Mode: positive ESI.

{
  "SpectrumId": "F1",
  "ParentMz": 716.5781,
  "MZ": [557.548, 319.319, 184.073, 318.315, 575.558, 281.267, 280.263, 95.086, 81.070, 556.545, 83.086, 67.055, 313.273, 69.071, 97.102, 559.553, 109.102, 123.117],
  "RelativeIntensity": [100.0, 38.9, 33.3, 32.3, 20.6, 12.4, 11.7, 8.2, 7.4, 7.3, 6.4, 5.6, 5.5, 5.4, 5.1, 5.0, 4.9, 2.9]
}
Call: Composition C40H80N2O6P+; not identified further. What was isolated is the M+1 isotope of that ion. tR 23.5 min.

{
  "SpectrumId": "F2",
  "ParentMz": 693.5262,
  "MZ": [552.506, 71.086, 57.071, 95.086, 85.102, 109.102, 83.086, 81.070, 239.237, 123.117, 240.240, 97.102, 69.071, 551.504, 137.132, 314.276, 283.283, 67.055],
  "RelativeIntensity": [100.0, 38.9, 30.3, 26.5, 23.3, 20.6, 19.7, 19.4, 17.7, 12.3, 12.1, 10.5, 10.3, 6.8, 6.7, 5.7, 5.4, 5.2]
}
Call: Composition C37H75NO8P+; not identified further. Likely class: Glycerophospholipids. What was isolated is the M+1 isotope of that ion. tR 23.6 min.

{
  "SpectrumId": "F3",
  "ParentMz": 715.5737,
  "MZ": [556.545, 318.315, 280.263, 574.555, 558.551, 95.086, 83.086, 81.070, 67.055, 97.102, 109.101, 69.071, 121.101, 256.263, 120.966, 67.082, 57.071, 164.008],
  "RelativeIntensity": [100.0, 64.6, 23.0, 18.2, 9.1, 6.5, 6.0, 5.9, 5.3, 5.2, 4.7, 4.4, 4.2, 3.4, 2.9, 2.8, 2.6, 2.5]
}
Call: Composition C40H80N2O6P+; not identified further. tR 23.6 min.

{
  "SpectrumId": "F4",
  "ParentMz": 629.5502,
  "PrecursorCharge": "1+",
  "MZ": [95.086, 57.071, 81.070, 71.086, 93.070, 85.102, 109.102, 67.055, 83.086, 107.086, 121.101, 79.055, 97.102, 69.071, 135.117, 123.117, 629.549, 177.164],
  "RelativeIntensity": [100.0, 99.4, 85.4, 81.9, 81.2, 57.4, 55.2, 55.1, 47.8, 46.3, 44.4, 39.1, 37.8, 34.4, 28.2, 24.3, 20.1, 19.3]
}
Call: Best ion formula, uncertain: C41H73O4+. tR 23.6 min.
Peak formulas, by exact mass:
- 629.549 C41H73O4+ precursor
- 177.164 C13H21+
- 135.117 C10H15+
- 123.117 C9H15+
- 121.101 C9H13+
- 109.102 C8H13+
- 107.086 C8H11+
- 97.102 C7H13+
- 95.086 C7H11+
- 93.070 C7H9+
- 85.102 C6H13+
- 83.086 C6H11+
- 81.070 C6H9+
- 79.055 C6H7+
- 71.086 C5H11+
- 69.071 C5H9+
- 67.055 C5H7+
- 57.071 C4H9+

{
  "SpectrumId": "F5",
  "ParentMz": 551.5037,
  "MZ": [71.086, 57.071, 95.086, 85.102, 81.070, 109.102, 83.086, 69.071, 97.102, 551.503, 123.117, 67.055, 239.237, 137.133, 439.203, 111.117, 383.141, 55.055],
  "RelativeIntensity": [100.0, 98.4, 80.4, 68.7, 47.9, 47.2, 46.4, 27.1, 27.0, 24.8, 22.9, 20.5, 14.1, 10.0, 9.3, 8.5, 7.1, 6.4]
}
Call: Best ion formula, uncertain: C35H67O4+. tR 23.7 min.
Peak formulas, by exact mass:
- 551.503 C35H67O4+ precursor
- 239.237 C16H31O+
- 137.133 C10H17+
- 123.117 C9H15+
- 111.117 C8H15+
- 109.102 C8H13+
- 97.102 C7H13+
- 95.086 C7H11+
- 85.102 C6H13+
- 83.086 C6H11+
- 81.070 C6H9+
- 71.086 C5H11+
- 69.071 C5H9+
- 67.055 C5H7+
- 57.071 C4H9+
- 55.055 C4H7+

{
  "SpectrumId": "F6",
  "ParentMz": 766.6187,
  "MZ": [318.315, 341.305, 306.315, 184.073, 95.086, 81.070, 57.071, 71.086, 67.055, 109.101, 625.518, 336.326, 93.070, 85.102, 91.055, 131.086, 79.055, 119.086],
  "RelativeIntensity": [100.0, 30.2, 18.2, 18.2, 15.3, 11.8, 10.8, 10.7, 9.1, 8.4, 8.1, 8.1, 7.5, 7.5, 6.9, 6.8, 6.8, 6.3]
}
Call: Best ion formula, uncertain: C45H84NO8+. tR 23.8 min.

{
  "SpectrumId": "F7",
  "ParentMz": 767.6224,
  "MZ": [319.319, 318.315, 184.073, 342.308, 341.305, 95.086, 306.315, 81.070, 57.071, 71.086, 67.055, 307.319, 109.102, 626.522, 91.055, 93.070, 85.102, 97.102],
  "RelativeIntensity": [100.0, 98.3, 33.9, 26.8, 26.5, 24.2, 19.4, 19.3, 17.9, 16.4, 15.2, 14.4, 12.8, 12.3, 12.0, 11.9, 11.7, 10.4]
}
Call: By mass alone: 109.102 C8H13+, 97.102 C7H13+, 95.086 C7H11+, 93.070 C7H9+, 91.055 C7H7+, 85.102 C6H13+, 81.070 C6H9+, 71.086 C5H11+, 67.055 C5H7+, 57.071 C4H9+. tR 23.8 min.

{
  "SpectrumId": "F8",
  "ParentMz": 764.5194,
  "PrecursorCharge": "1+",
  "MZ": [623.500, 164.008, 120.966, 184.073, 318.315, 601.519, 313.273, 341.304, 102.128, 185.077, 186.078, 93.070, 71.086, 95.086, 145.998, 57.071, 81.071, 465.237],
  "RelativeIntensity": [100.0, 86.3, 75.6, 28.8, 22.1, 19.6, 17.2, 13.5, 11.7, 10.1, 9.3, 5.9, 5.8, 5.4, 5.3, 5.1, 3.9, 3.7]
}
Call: Composition C41H76NNaO8P+; not identified further. tR 24.0 min.

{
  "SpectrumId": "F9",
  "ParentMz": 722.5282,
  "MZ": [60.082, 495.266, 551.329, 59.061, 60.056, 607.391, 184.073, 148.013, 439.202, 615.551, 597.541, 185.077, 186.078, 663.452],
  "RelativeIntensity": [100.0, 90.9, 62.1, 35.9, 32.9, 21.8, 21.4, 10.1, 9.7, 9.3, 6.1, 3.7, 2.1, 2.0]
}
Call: By mass alone: 60.082 C3H10N+, 59.061 C2H7N2+. tR 24.0 min.

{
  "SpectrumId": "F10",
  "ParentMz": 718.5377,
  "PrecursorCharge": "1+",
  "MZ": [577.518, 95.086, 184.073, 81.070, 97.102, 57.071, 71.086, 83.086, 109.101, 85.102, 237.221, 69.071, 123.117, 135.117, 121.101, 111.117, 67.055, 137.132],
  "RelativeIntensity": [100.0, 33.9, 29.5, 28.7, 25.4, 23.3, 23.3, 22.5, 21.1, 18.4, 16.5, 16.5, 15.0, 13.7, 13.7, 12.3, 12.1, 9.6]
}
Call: Composition C39H77NO8P+; not identified further. Likely class: Glycerophospholipids. tR 24.0 min.
Peak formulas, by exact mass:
- 184.073 C5H15NO4P+
- 137.132 C10H17+
- 135.117 C10H15+
- 123.117 C9H15+
- 121.101 C9H13+
- 111.117 C8H15+
- 109.101 C8H13+
- 97.102 C7H13+
- 95.086 C7H11+
- 85.102 C6H13+
- 83.086 C6H11+
- 81.070 C6H9+
- 71.086 C5H11+
- 69.071 C5H9+
- 67.055 C5H7+
- 57.071 C4H9+

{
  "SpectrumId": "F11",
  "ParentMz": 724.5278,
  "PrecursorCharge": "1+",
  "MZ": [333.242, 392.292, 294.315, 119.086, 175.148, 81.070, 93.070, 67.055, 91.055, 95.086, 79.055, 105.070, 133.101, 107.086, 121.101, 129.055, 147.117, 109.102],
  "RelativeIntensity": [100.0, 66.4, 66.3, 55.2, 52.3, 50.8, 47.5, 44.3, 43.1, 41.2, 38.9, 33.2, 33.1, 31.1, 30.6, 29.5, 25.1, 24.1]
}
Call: Composition C41H75NO7P+; not identified further. Likely class: Glycerophospholipids. tR 24.0 min.
Peak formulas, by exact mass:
- 392.292 C24H40O4+•
- 294.315 C20H40N+
- 175.148 C13H19+
- 147.117 C11H15+
- 133.101 C10H13+
- 129.055 C6H9O3+
- 121.101 C9H13+
- 119.086 C9H11+
- 109.102 C8H13+
- 107.086 C8H11+
- 105.070 C8H9+
- 95.086 C7H11+
- 93.070 C7H9+
- 91.055 C7H7+
- 81.070 C6H9+
- 79.055 C6H7+
- 67.055 C5H7+

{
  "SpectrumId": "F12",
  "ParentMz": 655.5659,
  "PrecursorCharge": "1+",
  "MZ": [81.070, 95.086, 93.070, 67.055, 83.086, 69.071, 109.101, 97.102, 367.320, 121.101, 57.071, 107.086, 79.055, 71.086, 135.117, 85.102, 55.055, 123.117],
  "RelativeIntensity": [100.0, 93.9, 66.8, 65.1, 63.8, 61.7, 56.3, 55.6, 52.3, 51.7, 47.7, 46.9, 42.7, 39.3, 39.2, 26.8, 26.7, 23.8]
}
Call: Best ion formula, uncertain: C43H75O4+. tR 24.2 min.
Peak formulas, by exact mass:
- 135.117 C10H15+
- 123.117 C9H15+
- 121.101 C9H13+
- 109.101 C8H13+
- 107.086 C8H11+
- 97.102 C7H13+
- 95.086 C7H11+
- 93.070 C7H9+
- 85.102 C6H13+
- 83.086 C6H11+
- 81.070 C6H9+
- 79.055 C6H7+
- 71.086 C5H11+
- 69.071 C5H9+
- 67.055 C5H7+
- 57.071 C4H9+
- 55.055 C4H7+

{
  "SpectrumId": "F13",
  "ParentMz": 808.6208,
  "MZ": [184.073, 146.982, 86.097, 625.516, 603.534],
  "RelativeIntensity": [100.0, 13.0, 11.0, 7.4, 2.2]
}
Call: Best ion formula, uncertain: C47H87NO7P+. tR 24.2 min.
Peak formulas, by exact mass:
- 184.073 C5H15NO4P+
- 86.097 C5H12N+

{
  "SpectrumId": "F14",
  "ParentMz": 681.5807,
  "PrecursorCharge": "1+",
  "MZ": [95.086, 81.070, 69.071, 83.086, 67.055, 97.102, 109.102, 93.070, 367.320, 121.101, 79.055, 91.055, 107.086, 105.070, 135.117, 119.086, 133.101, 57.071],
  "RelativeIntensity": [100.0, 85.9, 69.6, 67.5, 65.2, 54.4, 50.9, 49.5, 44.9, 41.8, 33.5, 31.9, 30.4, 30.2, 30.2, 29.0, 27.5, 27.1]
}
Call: C45H77O4+; most likely C45H78O5 as [M+H-H2O]+. No structure assigned. Likely class: Glycerolipids. tR 24.2 min.
Peak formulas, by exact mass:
- 135.117 C10H15+
- 133.101 C10H13+
- 121.101 C9H13+
- 119.086 C9H11+
- 109.102 C8H13+
- 107.086 C8H11+
- 105.070 C8H9+
- 97.102 C7H13+
- 95.086 C7H11+
- 93.070 C7H9+
- 91.055 C7H7+
- 83.086 C6H11+
- 81.070 C6H9+
- 79.055 C6H7+
- 69.071 C5H9+
- 67.055 C5H7+
- 57.071 C4H9+

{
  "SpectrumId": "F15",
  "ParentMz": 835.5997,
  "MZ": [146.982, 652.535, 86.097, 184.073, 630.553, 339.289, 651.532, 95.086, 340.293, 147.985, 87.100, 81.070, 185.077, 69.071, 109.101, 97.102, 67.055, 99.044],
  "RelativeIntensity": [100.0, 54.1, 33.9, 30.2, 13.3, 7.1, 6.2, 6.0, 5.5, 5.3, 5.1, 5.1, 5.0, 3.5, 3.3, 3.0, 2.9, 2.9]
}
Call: Tentatively the lipid PC 38:3 (C46H86NO8P, [M+Na]+). What was isolated is the M+1 isotope of that ion. tR 24.2 min.

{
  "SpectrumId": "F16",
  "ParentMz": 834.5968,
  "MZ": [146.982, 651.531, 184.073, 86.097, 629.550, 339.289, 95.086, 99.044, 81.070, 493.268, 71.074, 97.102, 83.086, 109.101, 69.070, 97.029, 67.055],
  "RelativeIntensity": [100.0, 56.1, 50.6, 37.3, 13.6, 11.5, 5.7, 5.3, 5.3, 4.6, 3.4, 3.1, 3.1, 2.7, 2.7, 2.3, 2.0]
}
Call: C46H86NNaO8P+; most likely C46H86NO8P as [M+Na]+. No structure assigned. Likely class: Glycerophospholipids. tR 24.3 min.
Peak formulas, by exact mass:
- 339.289 C19H40NaO3+
- 146.982 C2H5NaO4P+
- 99.044 C5H7O2+
- 95.086 C7H11+
- 86.097 C5H12N+
- 81.070 C6H9+

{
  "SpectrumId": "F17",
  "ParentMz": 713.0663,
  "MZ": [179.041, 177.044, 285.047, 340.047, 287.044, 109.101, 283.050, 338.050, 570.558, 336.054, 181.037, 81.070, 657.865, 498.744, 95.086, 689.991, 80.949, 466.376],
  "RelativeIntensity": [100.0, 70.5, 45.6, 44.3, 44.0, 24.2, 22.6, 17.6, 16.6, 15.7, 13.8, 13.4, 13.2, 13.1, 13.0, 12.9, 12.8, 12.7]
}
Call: By mass alone: 109.101 C8H13+, 95.086 C7H11+, 81.070 C6H9+. tR 24.7 min.

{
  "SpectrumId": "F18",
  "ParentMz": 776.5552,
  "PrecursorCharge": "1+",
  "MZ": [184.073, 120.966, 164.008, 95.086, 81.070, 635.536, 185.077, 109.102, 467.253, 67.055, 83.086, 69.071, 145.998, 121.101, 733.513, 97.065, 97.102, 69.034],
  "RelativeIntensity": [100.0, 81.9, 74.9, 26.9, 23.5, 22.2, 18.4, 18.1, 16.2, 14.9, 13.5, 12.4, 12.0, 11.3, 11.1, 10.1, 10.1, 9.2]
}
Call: Best ion formula, uncertain: C43H80NNaO7P+. tR 24.9 min.
Peak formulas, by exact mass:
- 164.008 C2H8NNaO4P+
- 145.998 C2H6NNaO3P+
- 121.101 C9H13+
- 109.102 C8H13+
- 97.102 C7H13+
- 97.065 C6H9O+
- 95.086 C7H11+
- 83.086 C6H11+
- 81.070 C6H9+
- 69.071 C5H9+
- 69.034 C4H5O+
- 67.055 C5H7+

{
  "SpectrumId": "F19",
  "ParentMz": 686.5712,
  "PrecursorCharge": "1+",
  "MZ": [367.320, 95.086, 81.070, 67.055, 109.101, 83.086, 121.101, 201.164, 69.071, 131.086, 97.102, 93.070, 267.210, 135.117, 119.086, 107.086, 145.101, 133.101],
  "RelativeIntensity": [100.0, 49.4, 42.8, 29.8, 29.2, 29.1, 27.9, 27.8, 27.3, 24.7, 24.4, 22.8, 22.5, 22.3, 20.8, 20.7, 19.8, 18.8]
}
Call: Composition C43H76NO5+; not identified further. Likely class: Glycerolipids. tR 25.2 min.
Peak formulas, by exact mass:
- 201.164 C15H21+
- 145.101 C11H13+
- 135.117 C10H15+
- 133.101 C10H13+
- 131.086 C10H11+
- 121.101 C9H13+
- 119.086 C9H11+
- 109.101 C8H13+
- 107.086 C8H11+
- 97.102 C7H13+
- 95.086 C7H11+
- 93.070 C7H9+
- 83.086 C6H11+
- 81.070 C6H9+
- 69.071 C5H9+
- 67.055 C5H7+

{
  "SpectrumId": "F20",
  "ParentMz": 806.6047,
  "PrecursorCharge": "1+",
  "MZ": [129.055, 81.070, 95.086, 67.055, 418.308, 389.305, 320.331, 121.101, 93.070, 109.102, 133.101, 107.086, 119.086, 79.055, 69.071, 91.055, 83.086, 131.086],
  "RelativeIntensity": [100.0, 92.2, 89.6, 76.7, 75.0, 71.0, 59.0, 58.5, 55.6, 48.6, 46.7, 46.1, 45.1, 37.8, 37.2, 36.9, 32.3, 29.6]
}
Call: Best ion formula, uncertain: C47H85NO7P+. tR 25.3 min.
Peak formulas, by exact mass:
- 418.308 C22H45NO4P+
- 320.331 C22H42N+
- 133.101 C10H13+
- 131.086 C10H11+
- 129.055 C6H9O3+
- 121.101 C9H13+
- 119.086 C9H11+
- 109.102 C8H13+
- 107.086 C8H11+
- 95.086 C7H11+
- 93.070 C7H9+
- 91.055 C7H7+
- 83.086 C6H11+
- 81.070 C6H9+
- 79.055 C6H7+
- 69.071 C5H9+
- 67.055 C5H7+

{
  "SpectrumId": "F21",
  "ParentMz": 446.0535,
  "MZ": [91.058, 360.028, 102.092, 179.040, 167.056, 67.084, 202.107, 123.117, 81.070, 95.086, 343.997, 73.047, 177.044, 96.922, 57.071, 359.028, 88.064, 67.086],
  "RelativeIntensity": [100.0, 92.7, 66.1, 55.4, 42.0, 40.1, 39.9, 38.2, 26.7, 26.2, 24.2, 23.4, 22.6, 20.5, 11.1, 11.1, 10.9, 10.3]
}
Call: By mass alone: 123.117 C9H15+, 102.092 C5H12NO+, 95.086 C7H11+, 81.070 C6H9+, 57.071 C4H9+. Formula candidates: C20H16NO9S+ (score 0.19, explains 68%). tR 25.3 min.

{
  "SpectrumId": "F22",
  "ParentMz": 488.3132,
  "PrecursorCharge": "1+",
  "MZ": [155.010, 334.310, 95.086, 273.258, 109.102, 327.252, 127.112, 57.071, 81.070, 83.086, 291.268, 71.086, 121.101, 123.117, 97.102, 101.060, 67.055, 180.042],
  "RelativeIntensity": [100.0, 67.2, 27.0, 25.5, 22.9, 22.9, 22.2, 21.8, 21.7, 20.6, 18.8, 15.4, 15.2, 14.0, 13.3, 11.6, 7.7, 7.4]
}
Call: By mass alone: 123.117 C9H15+, 121.101 C9H13+, 109.102 C8H13+, 101.060 C5H9O2+, 97.102 C7H13+, 95.086 C7H11+, 83.086 C6H11+, 81.070 C6H9+, 71.086 C5H11+, 67.055 C5H7+, 57.071 C4H9+. tR 25.4 min.

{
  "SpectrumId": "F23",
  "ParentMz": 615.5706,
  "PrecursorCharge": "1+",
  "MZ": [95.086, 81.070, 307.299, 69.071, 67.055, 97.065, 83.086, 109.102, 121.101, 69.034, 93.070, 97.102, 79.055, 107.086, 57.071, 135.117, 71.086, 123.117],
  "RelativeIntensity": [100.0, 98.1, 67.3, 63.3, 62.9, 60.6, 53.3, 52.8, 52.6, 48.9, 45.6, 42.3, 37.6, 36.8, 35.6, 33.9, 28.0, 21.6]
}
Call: Best ion formula, uncertain: C41H75O3+. tR 25.4 min.
Possible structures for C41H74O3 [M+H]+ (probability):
- CCCCCC=CCC=CCCCCCCCCC1(CCCCCCCCC=CCC=CCCCCC)OCC(CCO)O1: 0.41
- not listed: 0.59
Peak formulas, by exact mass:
- 135.117 C10H15+
- 123.117 C9H15+
- 121.101 C9H13+
- 109.102 C8H13+
- 107.086 C8H11+
- 97.102 C7H13+
- 97.065 C6H9O+
- 95.086 C7H11+
- 93.070 C7H9+
- 83.086 C6H11+
- 81.070 C6H9+
- 79.055 C6H7+
- 71.086 C5H11+
- 69.071 C5H9+
- 69.034 C4H5O+
- 67.055 C5H7+
- 57.071 C4H9+

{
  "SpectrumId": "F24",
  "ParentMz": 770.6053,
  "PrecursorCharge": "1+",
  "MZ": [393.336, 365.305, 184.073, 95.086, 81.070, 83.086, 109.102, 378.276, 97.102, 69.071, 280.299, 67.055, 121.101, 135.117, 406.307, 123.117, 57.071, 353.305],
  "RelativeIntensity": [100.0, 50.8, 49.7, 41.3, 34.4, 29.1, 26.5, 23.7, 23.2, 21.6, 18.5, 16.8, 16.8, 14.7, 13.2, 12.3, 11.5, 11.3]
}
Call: Best ion formula, uncertain: C44H85NO7P+. Likely class: Glycerophospholipids. tR 25.4 min.
Peak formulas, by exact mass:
- 406.307 C25H42O4+•
- 378.276 C23H38O4+•
- 184.073 C5H15NO4P+
- 135.117 C10H15+
- 123.117 C9H15+
- 121.101 C9H13+
- 109.102 C8H13+
- 97.102 C7H13+
- 95.086 C7H11+
- 83.086 C6H11+
- 81.070 C6H9+
- 69.071 C5H9+
- 67.055 C5H7+
- 57.071 C4H9+

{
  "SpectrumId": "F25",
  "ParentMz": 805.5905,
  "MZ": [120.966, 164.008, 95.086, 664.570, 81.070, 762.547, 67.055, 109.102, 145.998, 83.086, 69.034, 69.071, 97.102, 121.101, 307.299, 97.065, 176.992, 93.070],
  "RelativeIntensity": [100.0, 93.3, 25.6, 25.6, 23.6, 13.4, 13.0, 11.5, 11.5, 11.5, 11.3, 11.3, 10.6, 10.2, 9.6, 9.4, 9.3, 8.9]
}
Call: By mass alone: 121.101 C9H13+, 109.102 C8H13+, 97.102 C7H13+, 97.065 C6H9O+, 95.086 C7H11+, 93.070 C7H9+, 83.086 C6H11+, 81.070 C6H9+, 69.071 C5H9+, 69.034 C4H5O+, 67.055 C5H7+. tR 25.5 min.

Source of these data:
Study organism: Bathymodiolus antarcticus|1684310
Instrument: Q Exactive
Preparation in this study: Gill filament tissue extracts analysed by UPLC-MS/MS on a Q Exactive.
Sample metadata: material: gill filament
Title: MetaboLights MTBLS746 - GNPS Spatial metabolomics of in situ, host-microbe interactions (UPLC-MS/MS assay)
